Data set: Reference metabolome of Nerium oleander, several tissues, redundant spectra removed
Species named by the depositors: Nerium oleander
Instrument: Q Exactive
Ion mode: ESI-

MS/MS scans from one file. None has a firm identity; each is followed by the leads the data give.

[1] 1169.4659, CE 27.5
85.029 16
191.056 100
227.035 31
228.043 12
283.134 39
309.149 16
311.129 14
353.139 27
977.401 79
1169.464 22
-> Fragments with one fitting formula: 85.029 C4H5O2-. Formula: undetermined. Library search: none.

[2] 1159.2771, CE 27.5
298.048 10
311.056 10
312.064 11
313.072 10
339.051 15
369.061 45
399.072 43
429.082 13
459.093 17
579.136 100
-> Tentative composition C52H55O30-. Estimated probability 0.57.
Assigned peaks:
  298.048 C16H10O6-•
  311.056 C17H11O6-
  312.064 C17H12O6-•
  313.072 C17H13O6-
  339.051 C18H11O7-
  369.061 C19H13O8-
  399.072 C20H15O9-
  429.082 C21H17O10-
  459.093 C22H19O11-

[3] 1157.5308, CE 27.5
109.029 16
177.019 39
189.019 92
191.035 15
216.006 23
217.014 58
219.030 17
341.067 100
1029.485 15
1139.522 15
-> Mass differences fit H2O to 1139.522. Fragments with one fitting formula: 109.029 C6H5O2-. Formula: undetermined. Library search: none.
